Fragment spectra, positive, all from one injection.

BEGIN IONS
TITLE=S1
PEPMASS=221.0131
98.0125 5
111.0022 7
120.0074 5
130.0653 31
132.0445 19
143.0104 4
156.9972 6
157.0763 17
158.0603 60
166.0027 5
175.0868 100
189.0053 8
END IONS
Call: Unknown. tR 288 s.

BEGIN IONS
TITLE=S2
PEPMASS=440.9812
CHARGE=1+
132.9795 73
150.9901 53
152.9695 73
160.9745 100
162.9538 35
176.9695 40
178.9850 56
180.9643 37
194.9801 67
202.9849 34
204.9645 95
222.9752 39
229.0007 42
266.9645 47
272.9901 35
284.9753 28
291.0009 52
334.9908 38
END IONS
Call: Likely inorganic or metal-containing ion. tR 289 s.

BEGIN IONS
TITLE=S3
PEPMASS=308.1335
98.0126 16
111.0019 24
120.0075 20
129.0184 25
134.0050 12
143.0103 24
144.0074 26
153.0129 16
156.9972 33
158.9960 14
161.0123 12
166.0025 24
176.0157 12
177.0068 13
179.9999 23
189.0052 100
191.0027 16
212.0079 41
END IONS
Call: Ion formula probably C12H22NO8+. A better scan would help confirm this. Some main peaks are unassigned, so the spectrum may be mixed. tR 298 s.

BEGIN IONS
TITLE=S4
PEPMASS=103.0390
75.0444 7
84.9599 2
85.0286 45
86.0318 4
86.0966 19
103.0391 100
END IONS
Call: Precursor loses H2O to 85.0286, CO to 75.0444. Low-mass fragments fit 85.0286 C4H5O2+, 75.0444 C3H7O2+. tR 301 s.

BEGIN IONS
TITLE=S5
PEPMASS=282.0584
264.0479 100 C10H11NNaO6+ (H2O lost)
282.0584 88 precursor
END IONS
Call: Ion formula probably C10H13NNaO7+. Another ion of the same compound would help confirm this. tR 302 s.

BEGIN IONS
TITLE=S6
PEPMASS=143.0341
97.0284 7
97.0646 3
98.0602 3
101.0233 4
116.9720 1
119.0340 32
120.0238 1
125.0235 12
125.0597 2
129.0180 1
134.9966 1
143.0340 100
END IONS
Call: Ion formula C6H7O4+; adduct and structure open. tR 302 s.

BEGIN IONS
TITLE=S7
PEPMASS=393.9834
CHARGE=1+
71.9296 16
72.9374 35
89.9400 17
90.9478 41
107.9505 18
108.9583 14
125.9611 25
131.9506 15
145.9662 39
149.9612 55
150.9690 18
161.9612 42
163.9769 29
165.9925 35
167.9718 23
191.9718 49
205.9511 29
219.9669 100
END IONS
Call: Likely inorganic or metal-containing ion. tR 305 s.

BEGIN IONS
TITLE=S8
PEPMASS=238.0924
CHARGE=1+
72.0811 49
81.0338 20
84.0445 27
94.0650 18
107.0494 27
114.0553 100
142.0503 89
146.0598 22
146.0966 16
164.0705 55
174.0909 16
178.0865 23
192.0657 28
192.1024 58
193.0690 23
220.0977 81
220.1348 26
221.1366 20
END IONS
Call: Ion formula probably C8H16NO7+. Another ion of the same compound would help confirm this. tR 307 s.

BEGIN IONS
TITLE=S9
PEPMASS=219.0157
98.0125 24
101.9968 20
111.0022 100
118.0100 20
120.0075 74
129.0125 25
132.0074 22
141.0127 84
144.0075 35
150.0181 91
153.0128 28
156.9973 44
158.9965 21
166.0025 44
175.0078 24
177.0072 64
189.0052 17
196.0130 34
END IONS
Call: Precursor loses CH2O to 189.0052. tR 308 s.

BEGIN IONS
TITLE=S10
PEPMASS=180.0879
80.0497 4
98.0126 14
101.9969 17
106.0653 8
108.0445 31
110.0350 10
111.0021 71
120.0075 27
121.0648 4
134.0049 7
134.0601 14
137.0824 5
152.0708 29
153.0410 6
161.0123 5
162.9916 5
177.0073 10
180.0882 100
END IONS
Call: Ion formula probably C7H10N5O+. tR 311 s.

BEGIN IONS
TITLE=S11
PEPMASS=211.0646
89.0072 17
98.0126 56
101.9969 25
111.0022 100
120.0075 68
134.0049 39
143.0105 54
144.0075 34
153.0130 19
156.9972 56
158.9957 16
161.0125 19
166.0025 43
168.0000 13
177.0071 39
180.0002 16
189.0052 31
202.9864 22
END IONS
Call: Unassigned. tR 312 s.

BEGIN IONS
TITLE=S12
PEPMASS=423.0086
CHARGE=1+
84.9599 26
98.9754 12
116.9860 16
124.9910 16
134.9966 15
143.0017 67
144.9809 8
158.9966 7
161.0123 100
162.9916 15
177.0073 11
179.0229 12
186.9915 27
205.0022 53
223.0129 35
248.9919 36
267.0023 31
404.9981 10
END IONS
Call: Likely metal adduct ion. tR 313 s.

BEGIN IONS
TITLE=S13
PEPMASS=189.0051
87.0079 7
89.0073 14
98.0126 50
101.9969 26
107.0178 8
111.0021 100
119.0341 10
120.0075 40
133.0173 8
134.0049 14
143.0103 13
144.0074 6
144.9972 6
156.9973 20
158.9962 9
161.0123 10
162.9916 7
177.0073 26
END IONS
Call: Low-mass fragments fit 87.0079 C3H3O3+. tR 315 s.

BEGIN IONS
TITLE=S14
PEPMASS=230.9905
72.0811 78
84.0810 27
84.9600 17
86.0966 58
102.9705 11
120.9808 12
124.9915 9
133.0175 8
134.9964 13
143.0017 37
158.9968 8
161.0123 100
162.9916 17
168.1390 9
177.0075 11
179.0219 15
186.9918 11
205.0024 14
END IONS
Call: No confident match or formula. tR 316 s.

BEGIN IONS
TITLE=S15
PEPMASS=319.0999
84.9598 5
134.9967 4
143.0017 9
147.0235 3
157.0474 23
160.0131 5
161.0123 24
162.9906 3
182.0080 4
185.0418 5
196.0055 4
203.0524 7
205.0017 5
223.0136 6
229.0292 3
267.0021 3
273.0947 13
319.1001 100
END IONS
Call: Likely formula C11H20O9 ([M+Na]+, ion C11H20NaO9+). tR 318 s.

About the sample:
Organism or sample type: Solanum lycopersicum
Mass spectrometer: Q Exactive
Preparation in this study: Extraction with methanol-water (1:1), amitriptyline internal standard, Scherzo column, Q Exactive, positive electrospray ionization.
This injection: method: Scherzo column, positive ESI, Q Exactive; extract: methanol-water (1:1); material: Placenta
Dataset: Tomato Endophyte Positive Mode
MassIVE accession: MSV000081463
